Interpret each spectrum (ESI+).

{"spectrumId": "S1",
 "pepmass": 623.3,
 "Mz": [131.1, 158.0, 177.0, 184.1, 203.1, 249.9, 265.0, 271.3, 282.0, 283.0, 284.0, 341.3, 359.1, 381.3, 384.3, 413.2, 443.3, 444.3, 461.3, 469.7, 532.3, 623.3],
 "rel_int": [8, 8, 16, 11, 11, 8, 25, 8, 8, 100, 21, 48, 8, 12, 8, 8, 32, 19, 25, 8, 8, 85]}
Ion formula probably C27H53NaO12P+. Elutes at 7.0 min.

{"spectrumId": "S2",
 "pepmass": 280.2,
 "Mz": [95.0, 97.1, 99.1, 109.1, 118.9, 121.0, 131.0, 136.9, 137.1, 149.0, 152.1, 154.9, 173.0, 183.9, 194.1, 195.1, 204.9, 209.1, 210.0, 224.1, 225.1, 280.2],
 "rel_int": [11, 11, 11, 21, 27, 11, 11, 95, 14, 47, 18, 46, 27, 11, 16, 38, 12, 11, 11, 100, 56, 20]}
Ion formula probably C16H26NO3+. Elutes at 6.6 min.

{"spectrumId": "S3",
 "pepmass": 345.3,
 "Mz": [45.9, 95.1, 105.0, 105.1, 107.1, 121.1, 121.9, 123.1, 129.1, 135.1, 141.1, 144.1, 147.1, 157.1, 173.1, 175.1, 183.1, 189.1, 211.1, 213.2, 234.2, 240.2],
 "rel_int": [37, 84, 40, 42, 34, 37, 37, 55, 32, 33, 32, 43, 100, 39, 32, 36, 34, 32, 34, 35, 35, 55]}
Ion formula probably C23H37O2+. Elutes at 9.0 min.

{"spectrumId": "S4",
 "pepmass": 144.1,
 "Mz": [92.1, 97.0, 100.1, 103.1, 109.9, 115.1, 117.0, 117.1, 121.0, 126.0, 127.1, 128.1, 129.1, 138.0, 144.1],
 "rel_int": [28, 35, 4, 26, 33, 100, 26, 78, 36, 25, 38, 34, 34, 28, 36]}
The ion is C10H10N+. Elutes at 1.7 min.

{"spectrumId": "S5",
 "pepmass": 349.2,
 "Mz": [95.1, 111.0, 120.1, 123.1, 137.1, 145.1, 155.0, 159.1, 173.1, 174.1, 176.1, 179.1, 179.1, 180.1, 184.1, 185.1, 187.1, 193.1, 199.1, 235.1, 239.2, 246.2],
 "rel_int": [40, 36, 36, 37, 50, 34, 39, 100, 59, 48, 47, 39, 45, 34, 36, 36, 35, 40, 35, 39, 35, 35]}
Ion formula probably C21H33O4+. Elutes at 6.9 min.

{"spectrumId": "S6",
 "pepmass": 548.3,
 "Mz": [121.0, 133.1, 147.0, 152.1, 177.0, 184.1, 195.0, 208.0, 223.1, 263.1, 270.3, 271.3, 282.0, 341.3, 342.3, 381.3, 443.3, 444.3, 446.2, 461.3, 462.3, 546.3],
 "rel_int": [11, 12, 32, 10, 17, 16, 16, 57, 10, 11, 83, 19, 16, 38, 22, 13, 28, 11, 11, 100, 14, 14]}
A weak lead: LPS 18:0, C24H48NO9P, [M+Na]+. Elutes at 7.1 min.

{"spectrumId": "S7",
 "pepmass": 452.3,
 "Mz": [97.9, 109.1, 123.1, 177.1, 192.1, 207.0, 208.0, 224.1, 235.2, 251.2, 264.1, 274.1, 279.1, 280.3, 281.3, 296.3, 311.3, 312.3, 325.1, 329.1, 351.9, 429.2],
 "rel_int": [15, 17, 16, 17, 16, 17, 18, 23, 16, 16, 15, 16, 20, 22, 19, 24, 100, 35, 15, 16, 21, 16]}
A weak lead: LPE 16:1, C21H42NO7P, [M+H]+. Elutes at 6.5 min.

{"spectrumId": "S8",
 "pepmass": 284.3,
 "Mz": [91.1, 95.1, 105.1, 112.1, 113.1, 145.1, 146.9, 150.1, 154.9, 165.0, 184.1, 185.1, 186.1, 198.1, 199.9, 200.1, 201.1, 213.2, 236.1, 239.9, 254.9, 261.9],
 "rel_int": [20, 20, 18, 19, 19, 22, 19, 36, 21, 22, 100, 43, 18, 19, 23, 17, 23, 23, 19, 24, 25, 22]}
Ion formula probably C18H38NO+. This scan alone may not settle the call. Elutes at 4.7 min.

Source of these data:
Listed for the study as a whole: Acropora, Porites
Instrument: maXis
Method: maXis qTOF positive mode
Material: coral or algae tissue disc
Setting: Starbuck island
Extract: 70% methanol
Transect sample: B
Project: Southern Line Islands Coral Interactions metabolome
Repository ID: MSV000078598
